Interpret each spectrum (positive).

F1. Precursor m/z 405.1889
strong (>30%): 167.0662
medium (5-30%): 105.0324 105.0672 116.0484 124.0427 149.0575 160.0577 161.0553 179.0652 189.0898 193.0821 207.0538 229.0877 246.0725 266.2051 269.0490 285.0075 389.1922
Tentative composition C22H29O7+. Another ion of the same compound would help confirm this. Much of the strong signal is not assigned to this ion. Eluted at 226 s.

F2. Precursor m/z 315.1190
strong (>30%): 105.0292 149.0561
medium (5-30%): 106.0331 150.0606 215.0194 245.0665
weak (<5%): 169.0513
Tentative composition C16H20NaO5+. A better scan would help confirm this. Much of the strong signal is not assigned to this ion. Eluted at 226 s.

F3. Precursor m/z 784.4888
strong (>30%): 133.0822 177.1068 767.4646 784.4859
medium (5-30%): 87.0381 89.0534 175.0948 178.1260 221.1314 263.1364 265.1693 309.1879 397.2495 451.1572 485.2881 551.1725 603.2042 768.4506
Tentative composition C34H74NO18+. A better scan would help confirm this. Much of the strong signal is not assigned to this ion. Eluted at 229 s.

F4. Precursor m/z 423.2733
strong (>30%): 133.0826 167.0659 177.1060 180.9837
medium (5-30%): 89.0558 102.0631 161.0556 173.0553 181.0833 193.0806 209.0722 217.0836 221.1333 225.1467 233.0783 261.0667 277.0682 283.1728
Tentative composition C24H39O6+. A better scan would help confirm this. Much of the strong signal is not assigned to this ion. Eluted at 232 s.

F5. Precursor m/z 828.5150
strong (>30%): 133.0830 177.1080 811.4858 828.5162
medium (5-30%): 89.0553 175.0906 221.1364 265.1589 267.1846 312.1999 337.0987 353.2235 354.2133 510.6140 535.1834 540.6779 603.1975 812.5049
Tentative composition C36H78NO19+. Much of the strong signal is not assigned to this ion. Eluted at 232 s.

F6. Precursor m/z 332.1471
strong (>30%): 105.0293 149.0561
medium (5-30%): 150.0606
Tentative composition C18H22NO5+. A better scan would help confirm this. Much of the strong signal is not assigned to this ion. Eluted at 232 s.

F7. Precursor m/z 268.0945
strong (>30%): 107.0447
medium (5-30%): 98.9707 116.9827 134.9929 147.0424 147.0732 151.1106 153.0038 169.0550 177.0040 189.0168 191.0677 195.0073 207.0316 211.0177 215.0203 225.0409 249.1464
Tentative composition C16H14NO3+. A better scan would help confirm this. Much of the strong signal is not assigned to this ion. Eluted at 238 s.

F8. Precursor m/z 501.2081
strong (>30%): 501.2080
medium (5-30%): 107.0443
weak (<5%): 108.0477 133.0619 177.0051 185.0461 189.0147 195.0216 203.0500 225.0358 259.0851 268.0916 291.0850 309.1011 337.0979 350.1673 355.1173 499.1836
Tentative composition C25H34NaO9+. A better scan would help confirm this. Eluted at 238 s.

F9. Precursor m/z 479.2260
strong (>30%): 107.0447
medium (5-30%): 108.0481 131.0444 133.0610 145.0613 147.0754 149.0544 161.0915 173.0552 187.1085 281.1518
Ion formula C25H35O9+; adduct and structure open. A better scan would help confirm this. Much of the strong signal is not assigned to this ion. Eluted at 239 s.

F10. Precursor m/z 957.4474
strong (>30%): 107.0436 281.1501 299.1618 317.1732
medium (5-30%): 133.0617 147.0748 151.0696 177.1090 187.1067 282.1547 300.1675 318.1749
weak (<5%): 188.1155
Ion formula C50H69O18+; adduct and structure open. Much of the strong signal is not assigned to this ion. Eluted at 239 s.

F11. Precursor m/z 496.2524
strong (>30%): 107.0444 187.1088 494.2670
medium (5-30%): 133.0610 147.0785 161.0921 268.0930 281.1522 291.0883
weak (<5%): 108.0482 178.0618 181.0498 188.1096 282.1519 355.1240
Ion formula C25H38NO9+; adduct and structure open. A better scan would help confirm this. Much of the strong signal is not assigned to this ion. Eluted at 239 s.

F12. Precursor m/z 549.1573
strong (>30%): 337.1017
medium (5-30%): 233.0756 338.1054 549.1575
Ion formula C24H30NaO13+; adduct and structure open. Another ion of the same compound would help confirm this. Eluted at 241 s.

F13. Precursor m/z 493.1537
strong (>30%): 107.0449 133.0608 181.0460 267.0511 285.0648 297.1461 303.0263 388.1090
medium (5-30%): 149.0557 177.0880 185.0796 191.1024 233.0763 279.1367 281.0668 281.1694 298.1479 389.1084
No confident formula. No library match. Eluted at 243 s.

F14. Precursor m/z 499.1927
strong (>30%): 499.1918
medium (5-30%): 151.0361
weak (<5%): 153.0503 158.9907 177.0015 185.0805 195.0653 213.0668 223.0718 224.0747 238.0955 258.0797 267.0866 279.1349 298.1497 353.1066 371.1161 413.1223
Tentative composition C25H32NaO9+. Another ion of the same compound would help confirm this. Eluted at 247 s.
Fragment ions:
151.0361 C6H8NaO3+
177.0015 C5H5O7+
185.0805 C9H13O4+
195.0653 C10H11O4+
223.0718 C13H12NaO2+
238.0955 C14H15NaO2+•
267.0866 C13H15O6+
279.1349 C17H20NaO2+
499.1918 precursor

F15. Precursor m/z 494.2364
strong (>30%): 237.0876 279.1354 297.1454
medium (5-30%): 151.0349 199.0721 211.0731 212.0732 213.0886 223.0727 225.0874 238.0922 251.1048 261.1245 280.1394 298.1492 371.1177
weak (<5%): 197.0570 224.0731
Ion formula C25H36NO9+; adduct and structure open. A better scan would help confirm this. Much of the strong signal is not assigned to this ion. Eluted at 247 s.

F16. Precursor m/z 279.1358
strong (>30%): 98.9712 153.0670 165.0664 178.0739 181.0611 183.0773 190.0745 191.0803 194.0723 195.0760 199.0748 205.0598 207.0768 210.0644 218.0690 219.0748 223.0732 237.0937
Precursor loses C4H8 to 223.0732. No confident formula. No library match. Eluted at 247 s.

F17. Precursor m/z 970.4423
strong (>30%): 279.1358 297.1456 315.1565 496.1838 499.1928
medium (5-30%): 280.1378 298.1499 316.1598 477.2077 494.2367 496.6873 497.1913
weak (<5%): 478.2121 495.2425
Likely formula C25H32O9 ([2M+NH4]+, ion C50H68NO18+). Another ion of the same compound would help confirm this. Eluted at 247 s.
Fragment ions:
279.1358 C19H19O2+
315.1565 C19H23O4+
477.2077 C35H27NO+•
494.2367 C25H36NO9+
496.1838 C16H34NO16+
499.1928 C27H31O9+

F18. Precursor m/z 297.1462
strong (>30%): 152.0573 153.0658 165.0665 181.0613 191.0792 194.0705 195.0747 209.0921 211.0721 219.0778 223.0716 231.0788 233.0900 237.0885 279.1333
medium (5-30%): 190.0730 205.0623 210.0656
Tentative composition C19H21O3+. A better scan would help confirm this. Much of the strong signal is not assigned to this ion. Eluted at 248 s.

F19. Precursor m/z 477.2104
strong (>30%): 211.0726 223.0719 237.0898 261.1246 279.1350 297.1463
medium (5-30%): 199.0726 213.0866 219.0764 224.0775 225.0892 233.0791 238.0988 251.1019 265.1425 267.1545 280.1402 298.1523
Ion formula C25H33O9+; adduct and structure open. A better scan would help confirm this. Much of the strong signal is not assigned to this ion. Eluted at 248 s.

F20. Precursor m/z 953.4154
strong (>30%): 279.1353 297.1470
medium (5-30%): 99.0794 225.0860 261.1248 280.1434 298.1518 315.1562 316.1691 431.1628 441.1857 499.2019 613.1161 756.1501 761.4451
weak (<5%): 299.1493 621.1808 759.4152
Tentative composition C50H65O18+. A better scan would help confirm this. Eluted at 249 s.
Structure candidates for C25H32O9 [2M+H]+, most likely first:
OCC1OC(OC2CCc3ccc(O)c(c3)-c3cc(ccc3O)CCC(O)C2)C(O)C(O)C1O 0.19
something else 0.81
Fragment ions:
99.0794 C6H11O+
297.1470 C19H21O3+
431.1628 C30H23O3+
441.1857 C32H25O2+
613.1161 C29H25O15+
621.1808 C29H33O15+

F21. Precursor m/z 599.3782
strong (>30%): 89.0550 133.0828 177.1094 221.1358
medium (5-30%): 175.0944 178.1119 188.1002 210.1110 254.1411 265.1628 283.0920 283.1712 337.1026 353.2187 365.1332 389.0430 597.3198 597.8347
Tentative composition C32H55O10+. A better scan would help confirm this. Much of the strong signal is not assigned to this ion. Eluted at 250 s.

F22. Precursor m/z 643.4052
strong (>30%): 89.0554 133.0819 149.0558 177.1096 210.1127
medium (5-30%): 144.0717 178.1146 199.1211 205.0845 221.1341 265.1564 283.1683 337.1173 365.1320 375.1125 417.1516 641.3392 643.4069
Tentative composition C34H59O11+. A better scan would help confirm this. Much of the strong signal is not assigned to this ion. Eluted at 253 s.

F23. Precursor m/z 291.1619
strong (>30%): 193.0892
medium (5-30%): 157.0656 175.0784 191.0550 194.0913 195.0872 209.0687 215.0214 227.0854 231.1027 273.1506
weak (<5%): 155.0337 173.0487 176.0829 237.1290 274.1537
Precursor loses H2O to 273.1506. Formula candidates: C14H27O4S+ (39% of fragment height). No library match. Eluted at 254 s.

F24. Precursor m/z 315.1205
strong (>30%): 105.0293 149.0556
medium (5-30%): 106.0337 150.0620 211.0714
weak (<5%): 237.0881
Ion formula C18H19O5+; adduct and structure open. A better scan would help confirm this. Much of the strong signal is not assigned to this ion. Eluted at 257 s.

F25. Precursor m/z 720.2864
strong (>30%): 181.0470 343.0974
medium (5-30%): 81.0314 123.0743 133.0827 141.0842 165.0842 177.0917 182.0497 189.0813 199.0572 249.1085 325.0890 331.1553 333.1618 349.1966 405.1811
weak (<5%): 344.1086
Tentative composition C35H46NO15+. A better scan would help confirm this. Much of the strong signal is not assigned to this ion. Eluted at 257 s.

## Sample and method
Organism or sample type: Homo sapiens
Acquired on: maXis
Study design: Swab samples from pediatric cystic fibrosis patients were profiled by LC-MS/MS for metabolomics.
Method: maXis LC-MS/MS
Clinical group: pediatric cystic fibrosis
Title: Pediatric CF samples
